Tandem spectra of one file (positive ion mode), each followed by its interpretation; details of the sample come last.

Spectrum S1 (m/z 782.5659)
109.0974 / 15; 146.9797 / 13; 162.0457 / 7; 184.0721 / 100; 304.2329 / 7; 307.9506 / 7; 324.1237 / 7 = C19H18NO4+; 387.2774 / 8; 490.3321 / 7; 519.8552 / 7; 577.5188 / 19 = C37H69O4+; 578.5087 / 7; 598.2507 / 8; 599.5607 / 10; 600.5118 / 14; 608.9557 / 8; 644.6196 / 8; 723.4962 / 10 = C41H72O8P+ loss of C3H9N; 724.5082 / 17; 726.6557 / 8; 755.9669 / 7; 782.5626 / 36 = C44H81NO8P+ (precursor)
Annotation: Probably PC 36:4, C44H80NO8P, as [M+H]+. Confidence 0.90. Eluted at 6.6 min.

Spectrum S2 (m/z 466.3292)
84.0786 / 8; 93.0575 / 9; 93.0709 / 9 = C7H9+; 97.0988 / 8; 155.0122 / 7; 163.0899 / 8; 165.0709 / 8; 177.1606 / 7; 184.0670 / 13; 202.1180 / 9; 231.1670 / 8; 279.9839 / 8; 294.3145 / 100 = C20H40N+; 295.3191 / 31; 296.3232 / 8; 312.3306 / 33; 313.3301 / 12; 323.2224 / 7; 338.1068 / 8; 375.2993 / 7 = C21H44O3P+ loss of C2H5NO3; 392.2885 / 18 = C20H43NO4P+ loss of C3H6O2; 466.3298 / 9 = C23H49NO6P+ (precursor)
Annotation: Probably LPE O-18:1, C23H48NO6P, as [M+H]+. Confidence 0.75. Eluted at 6.7 min.

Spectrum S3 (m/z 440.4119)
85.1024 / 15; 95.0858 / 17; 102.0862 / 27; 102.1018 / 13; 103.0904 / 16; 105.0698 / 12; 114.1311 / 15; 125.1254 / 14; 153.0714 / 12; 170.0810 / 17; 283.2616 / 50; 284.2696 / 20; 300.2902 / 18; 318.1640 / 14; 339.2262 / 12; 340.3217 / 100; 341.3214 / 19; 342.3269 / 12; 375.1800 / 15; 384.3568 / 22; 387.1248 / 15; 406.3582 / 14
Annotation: Best ion formula, uncertain: C27H54NO3+. The call may need more than this one scan. Eluted at 6.7 min.

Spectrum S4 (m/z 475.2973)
118.0181 / 8; 119.1003 / 9; 121.1024 / 10; 132.0747 / 8; 147.1136 / 9; 172.0413 / 7; 174.0233 / 7; 184.0759 / 10; 185.1275 / 8; 189.0345 / 7; 251.0465 / 100; 291.1153 / 8 = C16H20O3P+; 307.1104 / 63 = C16H20O4P+; 308.1098 / 20; 309.1762 / 10; 319.2037 / 7 = C16H32O4P+; 347.1804 / 7; 357.1138 / 6; 363.1706 / 39 = C20H28O4P+; 417.3834 / 7; 456.3754 / 10; 475.2989 / 10 = C28H44O4P+ (precursor)
Annotation: Best ion formula, uncertain: C28H44O4P+. Class: Organic phosphoric acids and derivatives. Confidence 0.58. Eluted at 7.5 min.
Chance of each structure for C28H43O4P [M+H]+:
  CC(C)(C)CC(C)(C)c1ccc(OP(=O)(O)Oc2ccc(C(C)(C)CC(C)(C)C)cc2)cc1, p=20%
  bis(4-tert-butylphenyl) 2-ethylhexyl phosphate, CCCCC(CC)COP(=O)(Oc1ccc(C(C)(C)C)cc1)Oc1ccc(C(C)(C)C)cc1, p=7%
  bis(2,4-ditert-butylphenyl) hydrogen phosphate, CC(C)(C)c1ccc(OP(=O)(O)Oc2ccc(C(C)(C)C)cc2C(C)(C)C)c(C(C)(C)C)c1, p=5%
  bis(4-octylphenyl) hydrogen phosphate, CCCCCCCCc1ccc(OP(=O)(O)Oc2ccc(CCCCCCCC)cc2)cc1, p=4%
  2-hexyldecyl diphenyl phosphate, CCCCCCCCC(CCCCCC)COP(=O)(Oc1ccccc1)Oc1ccccc1, p=3%
  none of these, p=61%

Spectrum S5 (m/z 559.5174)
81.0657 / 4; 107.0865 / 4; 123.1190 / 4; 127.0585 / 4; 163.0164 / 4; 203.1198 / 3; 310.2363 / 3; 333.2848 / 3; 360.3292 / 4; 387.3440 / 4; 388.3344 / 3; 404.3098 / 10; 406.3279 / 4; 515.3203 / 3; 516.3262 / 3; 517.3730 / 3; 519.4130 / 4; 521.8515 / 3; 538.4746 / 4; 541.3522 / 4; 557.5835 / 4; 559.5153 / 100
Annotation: Best ion formula, uncertain: C34H68N2NaO2+. This ion alone may not settle the call. Eluted at 9.6 min.

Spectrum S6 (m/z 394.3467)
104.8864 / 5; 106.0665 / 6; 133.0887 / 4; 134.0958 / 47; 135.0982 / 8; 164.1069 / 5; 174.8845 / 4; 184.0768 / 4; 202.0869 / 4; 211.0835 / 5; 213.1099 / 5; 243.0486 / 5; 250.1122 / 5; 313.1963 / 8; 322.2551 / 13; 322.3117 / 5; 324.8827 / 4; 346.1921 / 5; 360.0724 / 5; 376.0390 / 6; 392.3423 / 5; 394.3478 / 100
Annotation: Ion C28H44N+, likely [M+H]+ of C28H43N; structure open. Eluted at 9.7 min.

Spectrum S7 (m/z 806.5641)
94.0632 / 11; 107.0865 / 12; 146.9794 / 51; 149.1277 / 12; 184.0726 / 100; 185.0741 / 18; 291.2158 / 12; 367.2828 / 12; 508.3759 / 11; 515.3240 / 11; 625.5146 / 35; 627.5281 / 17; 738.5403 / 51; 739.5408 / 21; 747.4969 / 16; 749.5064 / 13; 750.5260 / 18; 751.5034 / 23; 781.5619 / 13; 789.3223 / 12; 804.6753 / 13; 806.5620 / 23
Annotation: By mass alone: 107.0865 C8H11+. Eluted at 9.8 min.

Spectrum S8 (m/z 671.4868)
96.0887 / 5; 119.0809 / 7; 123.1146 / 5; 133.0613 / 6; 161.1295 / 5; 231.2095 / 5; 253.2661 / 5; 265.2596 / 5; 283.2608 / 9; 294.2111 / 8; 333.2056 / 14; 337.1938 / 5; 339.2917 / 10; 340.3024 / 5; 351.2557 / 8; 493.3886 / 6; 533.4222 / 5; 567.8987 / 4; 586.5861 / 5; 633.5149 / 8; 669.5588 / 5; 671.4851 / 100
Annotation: Best ion formula, uncertain: C39H68NaO7+. The call may need more than this one scan. Eluted at 9.8 min.

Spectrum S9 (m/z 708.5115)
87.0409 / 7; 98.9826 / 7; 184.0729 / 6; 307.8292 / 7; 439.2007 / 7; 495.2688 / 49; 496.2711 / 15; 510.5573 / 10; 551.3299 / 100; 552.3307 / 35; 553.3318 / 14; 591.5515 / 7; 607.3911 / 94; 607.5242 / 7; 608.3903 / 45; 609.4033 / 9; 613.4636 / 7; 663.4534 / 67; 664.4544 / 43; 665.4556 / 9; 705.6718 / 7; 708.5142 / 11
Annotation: Mass differences fit C2H7N to 663.4534. Candidate ion formulas, none certain: C37H75NO9P+ (81% of fragment height). Eluted at 12.0 min.

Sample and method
Organism listed for the study: Homo sapiens
Acquired on: maXis
Preparation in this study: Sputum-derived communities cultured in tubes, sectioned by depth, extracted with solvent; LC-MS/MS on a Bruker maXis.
Treatment: tobramycin
Material: sputum culture section
Title: 3D WinCF Tubes
MassIVE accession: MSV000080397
